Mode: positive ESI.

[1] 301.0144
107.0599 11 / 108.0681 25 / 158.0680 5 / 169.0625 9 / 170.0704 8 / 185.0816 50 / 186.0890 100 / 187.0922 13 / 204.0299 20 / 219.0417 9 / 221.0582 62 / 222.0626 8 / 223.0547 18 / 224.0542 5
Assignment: Mass differences fit SO3 to 221.0582. Candidate ion formulas, none certain: C10H10ClN4O3S+ (68% of fragment height). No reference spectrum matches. RT = 0.5 min

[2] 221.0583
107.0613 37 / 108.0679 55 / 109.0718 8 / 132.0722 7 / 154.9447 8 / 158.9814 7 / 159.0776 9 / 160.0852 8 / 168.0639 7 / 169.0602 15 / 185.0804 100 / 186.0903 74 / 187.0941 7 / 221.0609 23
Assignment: Ion C10H10ClN4+, likely [M+H]+ of C10H9ClN4; structure open. RT = 0.6 min.
Structure candidates for C10H9ClN4 [M+H]+, most likely first: 4-N-(6-chloropyridazin-3-yl)benzene-1,4-diamine, Nc1ccc(Nc2ccc(Cl)nn2)cc1: 0.22; not listed: 0.78
Assigned peaks: m/z 107.0613 C6H7N2+; m/z 160.0852 C9H10N3+ (loss of CClN); m/z 185.0804 C10H9N4+ (loss of HCl)

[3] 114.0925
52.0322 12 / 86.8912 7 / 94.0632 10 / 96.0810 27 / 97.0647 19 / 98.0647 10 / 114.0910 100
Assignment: Mass differences fit NH3 to 97.0647, H2O to 96.0810. Fragments with one fitting formula: 96.0810 C6H10N+. Formula: undetermined. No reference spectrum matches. RT = 0.9 min

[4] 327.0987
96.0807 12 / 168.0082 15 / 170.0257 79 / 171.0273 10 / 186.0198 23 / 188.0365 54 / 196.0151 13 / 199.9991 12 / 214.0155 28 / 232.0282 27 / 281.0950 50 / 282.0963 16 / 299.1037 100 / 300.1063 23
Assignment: Mass differences fit CO to 299.1037, CH2O2 to 281.0950. Fragments with one fitting formula: 96.0807 C6H10N+. Formula: undetermined. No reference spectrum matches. RT = 1.0 min

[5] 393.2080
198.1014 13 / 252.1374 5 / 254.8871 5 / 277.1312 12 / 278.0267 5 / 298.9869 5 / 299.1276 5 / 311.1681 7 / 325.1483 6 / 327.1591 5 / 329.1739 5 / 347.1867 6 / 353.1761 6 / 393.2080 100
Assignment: Best ion formula, uncertain: C16H34NaO9+. This ion alone may not settle the call. RT = 2.4 min

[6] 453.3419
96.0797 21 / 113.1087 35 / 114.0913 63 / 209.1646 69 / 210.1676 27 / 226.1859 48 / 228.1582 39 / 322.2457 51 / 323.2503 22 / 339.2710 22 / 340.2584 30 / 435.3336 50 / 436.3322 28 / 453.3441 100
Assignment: Composition C24H45N4O4+; not identified further. A better scan would help confirm this. RT = 2.7 min

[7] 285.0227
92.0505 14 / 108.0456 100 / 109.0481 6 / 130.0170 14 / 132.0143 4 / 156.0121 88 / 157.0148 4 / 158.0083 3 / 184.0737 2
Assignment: [M+H]+ of C10H9ClN4O2S; best candidate, uncertain: Sulfachloropyridazine, Nc1ccc(S(=O)(=O)Nc2ccc(Cl)nn2)cc1. Class: Benzene and substituted derivatives. RT = 2.7 min.
Structure candidates for C10H9ClN4O2S [M+H]+, most likely first: Sulfachloropyridazine, Nc1ccc(S(=O)(=O)Nc2ccc(Cl)nn2)cc1: 0.67; Sulfaclozine, Nc1ccc(S(=O)(=O)Nc2cncc(Cl)n2)cc1: 0.06; not listed: 0.27
Assigned peaks: m/z 92.0505 C6H6N+; m/z 130.0170 C4H5ClN3+; m/z 156.0121 C6H6NO2S+

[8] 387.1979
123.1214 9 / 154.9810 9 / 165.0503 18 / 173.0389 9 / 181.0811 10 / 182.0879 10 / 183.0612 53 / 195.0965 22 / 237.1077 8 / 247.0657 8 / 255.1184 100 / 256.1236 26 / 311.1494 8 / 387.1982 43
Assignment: Ion C17H32NaO8+, likely [M+Na]+ of C17H32O8; structure open. A better scan would help confirm this. RT = 2.9 min.
Assigned peaks: m/z 154.9810 C2H3O8+; m/z 183.0612 C7H12NaO4+; m/z 237.1077 C11H18NaO4+; m/z 255.1184 C11H20NaO5+; m/z 387.1982 precursor

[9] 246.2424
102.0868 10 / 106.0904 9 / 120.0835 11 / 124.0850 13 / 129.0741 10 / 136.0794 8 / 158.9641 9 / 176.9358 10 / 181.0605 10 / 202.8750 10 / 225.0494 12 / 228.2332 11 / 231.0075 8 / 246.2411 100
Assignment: Best ion formula, uncertain: C14H32NO2+. RT = 3.4 min

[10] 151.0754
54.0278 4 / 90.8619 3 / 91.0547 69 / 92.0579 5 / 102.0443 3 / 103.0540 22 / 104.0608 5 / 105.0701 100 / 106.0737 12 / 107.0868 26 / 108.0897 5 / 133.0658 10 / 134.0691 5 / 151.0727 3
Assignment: Best ion formula, uncertain: C9H11O2+. A better scan would help confirm this. RT = 3.4 min.
Assigned peaks: m/z 91.0547 C7H7+ (loss of C2H4O2); m/z 103.0540 C8H7+ (loss of CH4O2); m/z 105.0701 C8H9+ (loss of CH2O2)

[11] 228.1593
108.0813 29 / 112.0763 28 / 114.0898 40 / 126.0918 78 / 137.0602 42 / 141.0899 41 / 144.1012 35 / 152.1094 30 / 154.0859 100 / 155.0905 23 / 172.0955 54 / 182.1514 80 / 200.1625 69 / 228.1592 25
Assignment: Ion C12H22NO3+, likely [M+H]+ of C12H21NO3; structure open. RT = 3.5 min.
Assigned peaks: m/z 108.0813 C7H10N+; m/z 112.0763 C6H10NO+; m/z 114.0898 C6H12NO+; m/z 126.0918 C7H12NO+; m/z 141.0899 C8H13O2+ (loss of C4H9NO); m/z 144.1012 C7H14NO2+ (loss of C5H8O); m/z 154.0859 C8H12NO2+ (loss of C4H10O); m/z 172.0955 C8H14NO3+ (loss of C4H8); m/z 200.1625 C11H22NO2+ (loss of CO); m/z 228.1592 precursor

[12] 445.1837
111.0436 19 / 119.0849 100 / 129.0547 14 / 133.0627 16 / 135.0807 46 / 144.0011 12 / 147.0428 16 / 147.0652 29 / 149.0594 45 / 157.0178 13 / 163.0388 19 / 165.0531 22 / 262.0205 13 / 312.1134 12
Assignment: Best ion formula, uncertain: C24H29O8+. RT = 3.7 min.
Structure candidates for C24H28O8 [M+H]+, most likely first: Cc1ccc(C2OC3COC(c4ccc(C(=O)O)c(C)c4)OC3C(C(O)CO)O2)cc1C (in silico): 0.07; Cc1ccc(C2OC3COC(c4ccc(C)c(C(=O)O)c4)OC3C(C(O)CO)O2)cc1C (in silico): 0.04; not listed: 0.89
Assigned peaks: m/z 111.0436 C6H7O2+; m/z 119.0849 C9H11+; m/z 129.0547 C6H9O3+; m/z 135.0807 C9H11O+; m/z 147.0428 C9H7O2+; m/z 147.0652 C6H11O4+; m/z 149.0594 C9H9O2+; m/z 163.0388 C9H7O3+; m/z 165.0531 C9H9O3+

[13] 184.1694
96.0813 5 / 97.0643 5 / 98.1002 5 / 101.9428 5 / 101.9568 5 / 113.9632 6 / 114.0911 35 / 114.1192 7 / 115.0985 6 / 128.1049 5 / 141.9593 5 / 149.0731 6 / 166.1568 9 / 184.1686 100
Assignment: Ion C11H22NO+, likely [M+H]+ of C11H21NO; structure open. RT = 3.8 min

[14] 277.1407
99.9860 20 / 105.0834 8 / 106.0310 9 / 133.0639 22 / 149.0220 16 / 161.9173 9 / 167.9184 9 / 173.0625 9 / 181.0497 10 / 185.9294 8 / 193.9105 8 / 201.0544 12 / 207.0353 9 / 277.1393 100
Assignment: Composition C14H22NaO4+; not identified further. This ion alone may not settle the call. RT = 4.0 min

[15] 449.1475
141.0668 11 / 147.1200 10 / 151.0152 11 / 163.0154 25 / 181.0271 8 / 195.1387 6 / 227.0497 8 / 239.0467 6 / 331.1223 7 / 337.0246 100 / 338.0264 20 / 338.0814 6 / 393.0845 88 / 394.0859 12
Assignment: Mass differences fit C4H8 to 393.0845. Candidate ion formulas, none certain: C20H25N4O6S+ (72% of fragment height). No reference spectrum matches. RT = 4.1 min

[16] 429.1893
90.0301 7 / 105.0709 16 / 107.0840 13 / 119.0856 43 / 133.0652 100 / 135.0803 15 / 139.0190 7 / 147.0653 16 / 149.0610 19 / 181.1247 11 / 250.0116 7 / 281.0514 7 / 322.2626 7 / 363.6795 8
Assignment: Best ion formula, uncertain: C24H29O7+. RT = 4.2 min.
Assigned peaks: m/z 105.0709 C8H9+; m/z 107.0840 C8H11+; m/z 119.0856 C9H11+; m/z 133.0652 C9H9O+; m/z 135.0803 C9H11O+; m/z 147.0653 C6H11O4+

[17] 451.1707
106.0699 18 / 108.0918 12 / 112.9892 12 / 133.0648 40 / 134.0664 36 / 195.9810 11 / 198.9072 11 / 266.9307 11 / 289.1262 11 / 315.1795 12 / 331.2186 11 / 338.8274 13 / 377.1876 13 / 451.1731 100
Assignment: Best ion formula, uncertain: C24H28NaO7+. This ion alone may not settle the call. Some main peaks are unassigned, so the spectrum may be mixed. RT = 4.2 min

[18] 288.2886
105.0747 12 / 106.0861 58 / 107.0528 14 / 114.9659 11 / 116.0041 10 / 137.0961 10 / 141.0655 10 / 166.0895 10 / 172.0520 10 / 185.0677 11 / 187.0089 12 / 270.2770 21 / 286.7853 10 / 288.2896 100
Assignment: Best ion formula, uncertain: C17H38NO2+. RT = 4.4 min

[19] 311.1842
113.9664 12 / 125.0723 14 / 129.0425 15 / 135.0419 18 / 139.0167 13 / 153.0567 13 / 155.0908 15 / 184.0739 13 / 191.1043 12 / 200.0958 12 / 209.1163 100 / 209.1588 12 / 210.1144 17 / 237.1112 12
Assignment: Composition C17H27O5+; not identified further. A better scan would help confirm this. Some main peaks are unassigned, so the spectrum may be mixed. RT = 4.4 min

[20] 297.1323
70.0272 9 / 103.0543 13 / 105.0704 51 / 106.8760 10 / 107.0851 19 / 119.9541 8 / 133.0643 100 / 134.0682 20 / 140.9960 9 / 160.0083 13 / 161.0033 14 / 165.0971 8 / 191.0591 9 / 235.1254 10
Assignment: Ion C15H21O6+, likely [M+H]+ of C15H20O6; structure open. A better scan would help confirm this. RT = 4.5 min.
Assigned peaks: m/z 103.0543 C8H7+; m/z 105.0704 C8H9+; m/z 107.0851 C8H11+; m/z 133.0643 C9H9O+

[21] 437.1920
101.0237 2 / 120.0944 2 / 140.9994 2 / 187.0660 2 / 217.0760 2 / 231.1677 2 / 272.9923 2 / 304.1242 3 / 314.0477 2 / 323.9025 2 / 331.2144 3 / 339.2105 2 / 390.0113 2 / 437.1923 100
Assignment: Best ion formula, uncertain: C24H30NaO6+. A better scan would help confirm this. RT = 4.6 min

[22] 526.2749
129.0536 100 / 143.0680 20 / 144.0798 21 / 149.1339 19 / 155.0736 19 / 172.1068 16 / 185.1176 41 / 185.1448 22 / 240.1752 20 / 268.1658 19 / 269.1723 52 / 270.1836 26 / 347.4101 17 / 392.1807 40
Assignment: Formula: undetermined. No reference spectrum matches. RT = 4.8 min

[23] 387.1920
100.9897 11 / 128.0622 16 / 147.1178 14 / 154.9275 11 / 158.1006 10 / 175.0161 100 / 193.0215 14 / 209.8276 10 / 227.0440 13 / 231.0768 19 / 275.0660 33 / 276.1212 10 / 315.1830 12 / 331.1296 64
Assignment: Best ion formula, uncertain: C21H27N2O5+. A better scan would help confirm this. RT = 4.8 min.
Assigned peaks: m/z 227.0440 C12H7N2O3+; m/z 231.0768 C12H11N2O3+; m/z 275.0660 C13H11N2O5+; m/z 276.1212 C15H18NO4+; m/z 331.1296 C17H19N2O5+ (loss of C4H8)

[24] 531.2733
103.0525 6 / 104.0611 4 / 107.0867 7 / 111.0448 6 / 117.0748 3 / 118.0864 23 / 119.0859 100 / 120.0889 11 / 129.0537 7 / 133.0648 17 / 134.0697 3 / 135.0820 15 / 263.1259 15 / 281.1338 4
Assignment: Fragments with one fitting formula: 119.0859 C9H11+, 118.0864 C5H12NO2+, 111.0448 C6H7O2+. Formula: undetermined. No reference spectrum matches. RT = 5.0 min

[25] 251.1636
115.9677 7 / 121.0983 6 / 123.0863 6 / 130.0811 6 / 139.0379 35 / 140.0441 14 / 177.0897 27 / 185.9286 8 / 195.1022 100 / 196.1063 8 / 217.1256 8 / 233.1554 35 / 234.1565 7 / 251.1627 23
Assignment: Ion C15H23O3+, likely [M+H]+ of C15H22O3; structure open. A better scan would help confirm this. RT = 5.0 min.
Assigned peaks: m/z 139.0379 C7H7O3+; m/z 177.0897 C11H13O2+ (loss of C4H10O); m/z 195.1022 C11H15O3+ (loss of C4H8); m/z 251.1627 precursor

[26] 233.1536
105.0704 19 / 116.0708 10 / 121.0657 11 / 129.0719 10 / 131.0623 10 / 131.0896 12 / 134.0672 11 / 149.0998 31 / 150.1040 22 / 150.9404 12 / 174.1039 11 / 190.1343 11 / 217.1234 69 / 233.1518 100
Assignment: Composition C15H21O2+; not identified further. RT = 5.1 min

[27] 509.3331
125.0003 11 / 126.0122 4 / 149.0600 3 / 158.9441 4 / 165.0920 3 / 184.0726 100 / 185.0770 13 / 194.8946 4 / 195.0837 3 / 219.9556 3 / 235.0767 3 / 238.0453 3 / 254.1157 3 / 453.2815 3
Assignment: Ion C24H50N2O7P+, likely [M+H]+ of C24H49N2O7P; structure open. RT = 5.2 min.
Structure candidates for C24H49N2O7P [M+H]+, most likely first: CCCCCCCCCCCCCCCC(=O)NC(COP(=O)([O-])OCC[N+](C)(C)C)C(=O)O: 0.39; not listed: 0.61
Assigned peaks: m/z 125.0003 C2H6O4P+

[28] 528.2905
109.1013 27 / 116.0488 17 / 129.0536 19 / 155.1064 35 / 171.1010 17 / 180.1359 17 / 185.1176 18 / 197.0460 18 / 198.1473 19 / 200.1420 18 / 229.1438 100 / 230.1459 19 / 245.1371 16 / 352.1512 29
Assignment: Fragments with one fitting formula: 109.1013 C8H13+. Formula: undetermined. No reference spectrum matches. RT = 5.3 min

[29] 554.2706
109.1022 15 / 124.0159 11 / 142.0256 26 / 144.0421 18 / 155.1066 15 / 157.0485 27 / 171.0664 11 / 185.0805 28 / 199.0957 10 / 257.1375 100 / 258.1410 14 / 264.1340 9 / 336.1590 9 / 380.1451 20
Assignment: Fragments with one fitting formula: 109.1022 C8H13+. Formula: undetermined. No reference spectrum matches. RT = 5.3 min

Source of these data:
Source: Homo sapiens
Acquired on: maXis
Method: organic extract, maXis
Material: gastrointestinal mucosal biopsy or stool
Project: Human dataset
